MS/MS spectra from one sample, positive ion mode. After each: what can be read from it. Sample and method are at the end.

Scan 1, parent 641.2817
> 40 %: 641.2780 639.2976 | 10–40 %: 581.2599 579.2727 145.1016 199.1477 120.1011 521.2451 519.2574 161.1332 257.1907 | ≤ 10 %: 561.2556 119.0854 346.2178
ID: Neutral losses: C2H4O2 to 581.2599. Small ions: 120.1011 C5H14NO2+. No formula scored well. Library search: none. Eluted at 5.4 min.

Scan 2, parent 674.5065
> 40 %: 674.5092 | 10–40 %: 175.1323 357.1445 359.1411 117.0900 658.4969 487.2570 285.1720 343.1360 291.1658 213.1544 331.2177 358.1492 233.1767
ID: Tentative composition C33H72NO12+. A better scan would help confirm this. Eluted at 5.4 min.

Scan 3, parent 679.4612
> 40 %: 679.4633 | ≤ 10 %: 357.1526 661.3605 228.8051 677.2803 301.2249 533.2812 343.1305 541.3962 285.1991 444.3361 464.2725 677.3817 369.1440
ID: Tentative composition C33H68NaO12+. Another ion of the same compound would help confirm this. Eluted at 5.4 min.

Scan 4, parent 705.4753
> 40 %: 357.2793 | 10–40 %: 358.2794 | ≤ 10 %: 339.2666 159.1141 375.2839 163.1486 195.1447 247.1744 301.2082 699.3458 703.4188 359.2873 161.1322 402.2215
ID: Tentative composition C41H70O7P+. A better scan would help confirm this. Estimated probability 0.64. Eluted at 5.4 min.
Peak formulas, by exact mass: m/z 159.1141 C12H15+ | m/z 161.1322 C12H17+ | m/z 163.1486 C12H19+ | m/z 357.2793 C24H37O2+ | m/z 375.2839 C24H39O3+

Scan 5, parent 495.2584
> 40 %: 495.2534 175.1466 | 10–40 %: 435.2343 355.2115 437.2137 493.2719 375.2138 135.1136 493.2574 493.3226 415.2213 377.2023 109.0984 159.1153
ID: Tentative composition C24H40NaO9+. A better scan would help confirm this. Estimated probability 0.78. Eluted at 5.4 min.
Peak formulas, by exact mass: m/z 159.1153 C12H15+ | m/z 355.2115 C19H31O6+ | m/z 495.2534 C24H40NaO9+ precursor

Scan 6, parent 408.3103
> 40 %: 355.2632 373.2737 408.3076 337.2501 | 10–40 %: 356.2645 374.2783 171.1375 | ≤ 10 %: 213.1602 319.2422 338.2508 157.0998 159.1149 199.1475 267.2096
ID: [M+NH4]+ of C24H38O4; a weak lead is 7alpha-hydroxy-3-oxo-5beta-cholan-24-oate, CC(CCC(=O)O)C1CCC2C3C(O)CC4CC(=O)CCC4(C)C3CCC12C or something close to it. Likely class: Steroids and steroid derivatives. Estimated probability 0.66. Eluted at 5.5 min.
Candidates for C24H38O4 [M+NH4]+, with the chance of each: 40% 7alpha-hydroxy-3-oxo-5beta-cholan-24-oate, CC(CCC(=O)O)C1CCC2C3C(O)CC4CC(=O)CCC4(C)C3CCC12C | 24% 12alpha-hydroxy-3-oxo-5beta-cholan-24-oate, CC(CCC(=O)O)C1CCC2C3CCC4CC(=O)CCC4(C)C3CC(O)C12C | 6% 3beta-Hydroxy-11-oxo-5beta-cholan-24-oic Acid, CC(CCC(=O)O)C1CCC2C3CCC4CC(O)CCC4(C)C3C(=O)CC12C | 5% CC(CCC(=O)O)C1CCC2C3CC(=O)C4CC(O)CCC4(C)C3CCC12C | 25% not listed
Peak formulas, by exact mass: m/z 157.0998 C12H13+ | m/z 159.1149 C12H15+ | m/z 171.1375 C10H19O2+ | m/z 199.1475 C15H19+ | m/z 213.1602 C16H21+ | m/z 319.2422 C24H31+ (loss of H11NO4) | m/z 337.2501 C24H33O+ (loss of H9NO3) | m/z 355.2632 C24H35O2+ (loss of 2 H2O + NH3) | m/z 373.2737 C24H37O3+ (loss of H2O + NH3) | m/z 408.3076 C24H42NO4+ precursor

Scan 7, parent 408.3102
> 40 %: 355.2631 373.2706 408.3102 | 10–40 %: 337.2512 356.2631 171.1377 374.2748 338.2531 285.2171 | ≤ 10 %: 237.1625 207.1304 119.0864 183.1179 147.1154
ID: Tentatively 3a,7k-chenodeoxy-cholic-acid, CC(CCC(=O)O)C1CCC2C3C(=O)CC4CC(O)CCC4(C)C3CCC12C (C24H38O4, [M+NH4]+). Likely class: Steroids and steroid derivatives. Estimated probability 0.56. Eluted at 5.5 min.
Candidates for C24H38O4 [M+NH4]+, with the chance of each: 56% 3a,7k-chenodeoxy-cholic-acid, CC(CCC(=O)O)C1CCC2C3C(=O)CC4CC(O)CCC4(C)C3CCC12C | 14% 7alpha-hydroxy-3-oxo-5beta-cholan-24-oate, CC(CCC(=O)O)C1CCC2C3C(O)CC4CC(=O)CCC4(C)C3CCC12C | 3% Apocholic acid, CC(CCC(=O)O)C1CCC2=C3CCC4CC(O)CCC4(C)C3CC(O)C21C | 27% not listed
Peak formulas, by exact mass: m/z 119.0864 C9H11+ | m/z 147.1154 C11H15+ | m/z 171.1377 C10H19O2+ | m/z 337.2512 C24H33O+ (loss of H9NO3) | m/z 355.2631 C24H35O2+ (loss of 2 H2O + NH3) | m/z 373.2706 C24H37O3+ (loss of H2O + NH3) | m/z 408.3102 C24H42NO4+ precursor

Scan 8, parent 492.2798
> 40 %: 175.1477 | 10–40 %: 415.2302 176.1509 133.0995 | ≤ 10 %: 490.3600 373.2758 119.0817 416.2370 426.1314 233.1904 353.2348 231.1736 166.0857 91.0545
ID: C23H42NO10+; most likely C23H38O10 as [M+NH4]+. No structure assigned. Likely class: Carboxylic acids and derivatives. Estimated probability 0.81. Eluted at 5.5 min.
Candidates for C23H38O10 [M+NH4]+, with the chance of each: 9% (4,6,7,9-tetraacetyloxy-5-propyldecan-2-yl) acetate, CCCC(C(CC(C)OC(C)=O)OC(C)=O)C(OC(C)=O)C(CC(C)OC(C)=O)OC(C)=O | 5% CCCC(CC(CC(CC(CC(C)OC(C)=O)OC(C)=O)OC(C)=O)OC(C)=O)OC(C)=O (in silico) | 86% not listed
Peak formulas, by exact mass: m/z 91.0545 C7H7+ | m/z 133.0995 C10H13+ | m/z 166.0857 C9H12NO2+ | m/z 175.1477 C13H19+ | m/z 231.1736 C16H23O+ | m/z 233.1904 C16H25O+ | m/z 415.2302 C21H35O8+ (loss of C2H7NO2)

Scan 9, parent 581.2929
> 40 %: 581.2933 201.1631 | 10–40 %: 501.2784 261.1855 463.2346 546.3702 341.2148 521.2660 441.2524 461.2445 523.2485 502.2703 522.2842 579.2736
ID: Tentative composition C30H45O11+. A better scan would help confirm this. Estimated probability 0.79. Eluted at 5.6 min.
Peak formulas, by exact mass: m/z 201.1631 C15H21+ | m/z 261.1855 C17H25O2+ | m/z 341.2148 C15H33O8+ | m/z 463.2346 C25H35O8+ | m/z 501.2784 C29H41O7+ (loss of CH4O4) | m/z 521.2660 C28H41O9+ (loss of C2H4O2) | m/z 523.2485 C27H39O10+ (loss of C3H6O) | m/z 581.2933 C30H45O11+ precursor

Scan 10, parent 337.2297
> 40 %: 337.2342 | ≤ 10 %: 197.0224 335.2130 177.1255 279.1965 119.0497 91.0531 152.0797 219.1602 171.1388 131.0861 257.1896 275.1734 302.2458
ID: Tentative composition C18H34NaO4+. A better scan would help confirm this. Eluted at 5.6 min.

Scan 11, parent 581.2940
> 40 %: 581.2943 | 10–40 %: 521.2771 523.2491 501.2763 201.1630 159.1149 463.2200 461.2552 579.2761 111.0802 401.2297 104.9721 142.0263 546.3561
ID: Tentative composition C30H45O11+. A better scan would help confirm this. Estimated probability 0.79. Eluted at 5.6 min.
Peak formulas, by exact mass: m/z 111.0802 C7H11O+ | m/z 159.1149 C12H15+ | m/z 201.1630 C15H21+ | m/z 401.2297 C24H33O5+ | m/z 461.2552 C26H37O7+ | m/z 501.2763 C29H41O7+ (loss of CH4O4) | m/z 521.2771 C28H41O9+ (loss of C2H4O2) | m/z 523.2491 C27H39O10+ (loss of C3H6O) | m/z 581.2943 C30H45O11+ precursor

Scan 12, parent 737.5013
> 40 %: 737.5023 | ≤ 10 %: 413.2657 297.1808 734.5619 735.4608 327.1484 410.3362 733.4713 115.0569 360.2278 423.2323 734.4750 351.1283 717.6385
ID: Tentative composition C36H74NaO13+. Another ion of the same compound would help confirm this. Eluted at 5.6 min.

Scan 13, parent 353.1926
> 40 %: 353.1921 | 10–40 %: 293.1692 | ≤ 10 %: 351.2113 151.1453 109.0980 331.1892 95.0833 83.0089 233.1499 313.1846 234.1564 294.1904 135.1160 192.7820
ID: Tentative composition C17H30NaO6+. Estimated probability 0.53. Eluted at 5.6 min.
Peak formulas, by exact mass: m/z 83.0089 C2H4NaO2+ | m/z 135.1160 C10H15+ | m/z 293.1692 C15H26NaO4+ (loss of C2H4O2) | m/z 353.1921 C17H30NaO6+ precursor

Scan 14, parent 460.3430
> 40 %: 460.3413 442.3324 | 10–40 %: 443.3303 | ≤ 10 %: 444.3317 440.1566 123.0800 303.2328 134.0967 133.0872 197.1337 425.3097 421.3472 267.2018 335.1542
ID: C28H46NO4+; most likely C28H45NO4 as [M+H]+. No structure assigned. A better scan would help confirm this. Estimated probability 0.71. Eluted at 5.6 min.
Peak formulas, by exact mass: m/z 123.0800 C8H11O+ | m/z 134.0967 C9H12N+ | m/z 303.2328 C20H31O2+ | m/z 442.3324 C28H44NO3+ (loss of H2O) | m/z 460.3413 C28H46NO4+ precursor

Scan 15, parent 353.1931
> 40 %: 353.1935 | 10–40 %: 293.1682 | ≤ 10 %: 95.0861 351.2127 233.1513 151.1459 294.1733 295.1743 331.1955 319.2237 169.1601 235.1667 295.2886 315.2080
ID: Ion formula C17H30NaO6+; adduct and structure open. A better scan would help confirm this. Estimated probability 0.91. Eluted at 5.7 min.
Peak formulas, by exact mass: m/z 95.0861 C7H11+ | m/z 293.1682 C15H26NaO4+ (loss of C2H4O2) | m/z 353.1935 C17H30NaO6+ precursor

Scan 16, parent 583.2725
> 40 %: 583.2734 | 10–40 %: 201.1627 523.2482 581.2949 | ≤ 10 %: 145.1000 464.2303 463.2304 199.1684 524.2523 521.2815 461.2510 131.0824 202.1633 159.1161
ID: Tentative composition C27H44NaO12+. A better scan would help confirm this. Estimated probability 0.80. Eluted at 5.7 min.
Peak formulas, by exact mass: m/z 145.1000 C11H13+ | m/z 159.1161 C12H15+ | m/z 199.1684 C12H23O2+ | m/z 201.1627 C15H21+ | m/z 523.2482 C25H40NaO10+ (loss of C2H4O2) | m/z 583.2734 C27H44NaO12+ precursor

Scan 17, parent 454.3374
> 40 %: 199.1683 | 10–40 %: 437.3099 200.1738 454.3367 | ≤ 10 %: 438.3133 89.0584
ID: Likely CCCCCCCCCC(=O)OCCOCCOCCOCCOCCOCCO (C22H44O8, [M+NH4]+). Likely class: Fatty Acyls. Estimated probability 0.77. Eluted at 5.7 min.
Candidates for C22H44O8 [M+NH4]+, with the chance of each: 77% CCCCCCCCCC(=O)OCCOCCOCCOCCOCCOCCO | 23% not listed
Peak formulas, by exact mass: m/z 199.1683 C12H23O2+ from *CCOC(=O)CCCCCCCCC | m/z 437.3099 C22H45O8+ (loss of NH3) | m/z 454.3367 C22H48NO8+ precursor

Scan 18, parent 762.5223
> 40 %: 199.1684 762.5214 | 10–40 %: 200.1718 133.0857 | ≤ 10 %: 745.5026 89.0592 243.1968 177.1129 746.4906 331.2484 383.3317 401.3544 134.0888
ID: Likely CCCCCCCCCC(=O)OCCOCCOCCOCCOCCOCCOCCOCCOCCOCCOCCOCCOCCO (C36H72O15, [M+NH4]+). Likely class: Fatty Acyls. Estimated probability 0.71. Eluted at 5.7 min.
Candidates for C36H72O15 [M+NH4]+, with the chance of each: 71% CCCCCCCCCC(=O)OCCOCCOCCOCCOCCOCCOCCOCCOCCOCCOCCOCCOCCO | 29% not listed
Peak formulas, by exact mass: m/z 89.0592 C4H9O2+ from *CCOCCO | m/z 133.0857 C6H13O3+ from *CCOCCOCCO | m/z 177.1129 C8H17O4+ from *CCOCCOCCOCCO | m/z 199.1684 C12H23O2+ from *CCOC(=O)CCCCCCCCC | m/z 746.4906 C35H72NO15+ (loss of CH4) | m/z 762.5214 C36H76NO15+ precursor

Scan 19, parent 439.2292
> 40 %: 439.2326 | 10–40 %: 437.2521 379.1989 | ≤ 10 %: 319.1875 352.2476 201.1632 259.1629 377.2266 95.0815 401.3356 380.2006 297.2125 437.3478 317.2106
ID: Tentative composition C21H36NaO8+. A better scan would help confirm this. Eluted at 5.7 min.

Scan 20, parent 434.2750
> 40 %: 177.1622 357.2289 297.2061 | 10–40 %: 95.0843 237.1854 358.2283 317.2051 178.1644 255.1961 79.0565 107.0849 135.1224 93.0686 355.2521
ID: C21H40NO8+; most likely C21H36O8 as [M+NH4]+. No structure assigned. A better scan would help confirm this. Estimated probability 0.92. Eluted at 5.8 min.
Candidates for C21H36O8 [M+NH4]+, with the chance of each: 18% [7-acetyloxy-4,4-bis(3-acetyloxypropyl)heptyl] acetate, CC(=O)OCCCC(CCCOC(C)=O)(CCCOC(C)=O)CCCOC(C)=O | 3% [(2S,3S,4R)-2,3,4-triacetyloxytridecyl] acetate, CCCCCCCCCC(OC(C)=O)C(OC(C)=O)C(COC(C)=O)OC(C)=O | 79% not listed
Peak formulas, by exact mass: m/z 93.0686 C7H9+ | m/z 95.0843 C7H11+ | m/z 107.0849 C8H11+ | m/z 177.1622 C13H21+ | m/z 237.1854 C15H25O2+ | m/z 297.2061 C17H29O4+ | m/z 357.2289 C19H33O6+ (loss of C2H7NO2)

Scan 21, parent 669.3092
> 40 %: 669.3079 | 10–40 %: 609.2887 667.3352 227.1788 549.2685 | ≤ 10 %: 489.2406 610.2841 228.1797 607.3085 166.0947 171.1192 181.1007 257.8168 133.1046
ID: Tentative composition C31H50NaO14+. A better scan would help confirm this. Estimated probability 0.80. Eluted at 5.8 min.
Peak formulas, by exact mass: m/z 181.1007 C14H13+ | m/z 227.1788 C17H23+ | m/z 489.2406 C25H38NaO8+ | m/z 607.3085 C30H48NaO11+ (loss of CH2O3) | m/z 669.3079 C31H50NaO14+ precursor

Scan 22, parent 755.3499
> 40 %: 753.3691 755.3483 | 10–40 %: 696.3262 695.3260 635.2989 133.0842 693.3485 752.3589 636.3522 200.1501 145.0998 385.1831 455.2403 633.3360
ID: Tentative composition C35H56NaO16+. Another ion of the same compound would help confirm this. Estimated probability 0.60. Eluted at 5.8 min.
Peak formulas, by exact mass: m/z 133.0842 C6H13O3+ | m/z 145.0998 C11H13+ | m/z 455.2403 C25H36NaO6+ | m/z 693.3485 C34H54NaO13+ (loss of CH2O3) | m/z 755.3483 C35H56NaO16+ precursor

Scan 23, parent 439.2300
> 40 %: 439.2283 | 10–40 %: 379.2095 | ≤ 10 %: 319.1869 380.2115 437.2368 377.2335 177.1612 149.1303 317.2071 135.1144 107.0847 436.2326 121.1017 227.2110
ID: Tentative composition C21H36NaO8+. A better scan would help confirm this. Estimated probability 0.87. Eluted at 5.8 min.
Peak formulas, by exact mass: m/z 107.0847 C8H11+ | m/z 121.1017 C9H13+ | m/z 439.2283 C21H36NaO8+ precursor

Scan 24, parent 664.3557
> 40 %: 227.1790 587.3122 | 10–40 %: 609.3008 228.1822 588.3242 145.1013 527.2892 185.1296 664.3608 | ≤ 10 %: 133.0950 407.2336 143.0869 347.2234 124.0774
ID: Tentative composition C31H54NO14+. Another ion of the same compound would help confirm this. Estimated probability 0.71. Eluted at 5.8 min.
Peak formulas, by exact mass: m/z 145.1013 C11H13+ | m/z 185.1296 C14H17+ | m/z 227.1790 C17H23+ | m/z 588.3242 C25H50NO14+ (loss of C6H4)

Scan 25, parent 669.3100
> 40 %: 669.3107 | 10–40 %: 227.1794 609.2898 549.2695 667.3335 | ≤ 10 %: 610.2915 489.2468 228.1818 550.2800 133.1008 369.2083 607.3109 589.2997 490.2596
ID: Tentative composition C31H50NaO14+. A better scan would help confirm this. Estimated probability 0.80. Eluted at 5.8 min.
Peak formulas, by exact mass: m/z 133.1008 C10H13+ | m/z 227.1794 C17H23+ | m/z 369.2083 C16H33O9+ | m/z 489.2468 C25H38NaO8+ | m/z 589.2997 C30H46NaO10+ (loss of CH4O4) | m/z 607.3109 C30H48NaO11+ (loss of CH2O3) | m/z 669.3107 C31H50NaO14+ precursor

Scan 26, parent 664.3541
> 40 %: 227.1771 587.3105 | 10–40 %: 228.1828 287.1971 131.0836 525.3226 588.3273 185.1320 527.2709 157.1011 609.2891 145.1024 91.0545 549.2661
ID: Tentative composition C31H54NO14+. Another ion of the same compound would help confirm this. Estimated probability 0.74. Eluted at 5.8 min.
Peak formulas, by exact mass: m/z 91.0545 C7H7+ | m/z 131.0836 C10H11+ | m/z 157.1011 C12H13+ | m/z 185.1320 C14H17+ | m/z 227.1771 C17H23+ | m/z 287.1971 C19H27O2+ | m/z 525.3226 C25H49O11+ | m/z 527.2709 C23H43O13+ | m/z 549.2661 C29H41O10+

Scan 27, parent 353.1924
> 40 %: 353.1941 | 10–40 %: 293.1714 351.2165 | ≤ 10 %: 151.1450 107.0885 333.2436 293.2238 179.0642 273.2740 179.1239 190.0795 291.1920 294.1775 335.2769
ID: Tentative composition C17H30NaO6+. Eluted at 5.8 min.

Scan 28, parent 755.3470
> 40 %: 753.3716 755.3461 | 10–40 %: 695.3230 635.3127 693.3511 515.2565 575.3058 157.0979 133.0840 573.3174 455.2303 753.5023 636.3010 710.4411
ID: Tentative composition C35H56NaO16+. Another ion of the same compound would help confirm this. Eluted at 5.8 min.

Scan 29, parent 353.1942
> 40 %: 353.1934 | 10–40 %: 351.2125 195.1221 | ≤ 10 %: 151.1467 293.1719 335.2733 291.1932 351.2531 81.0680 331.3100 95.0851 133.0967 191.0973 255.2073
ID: Tentative composition C17H30NaO6+. A better scan would help confirm this. Eluted at 5.9 min.

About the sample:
Source: Homo sapiens
Acquired on: maXis
Study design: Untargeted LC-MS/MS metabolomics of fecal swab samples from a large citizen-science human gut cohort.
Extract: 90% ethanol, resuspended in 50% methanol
Material: feces
Clinical group: unhealthy (not otherwise specified)
Study: AmericanGut3K dataset
Accession: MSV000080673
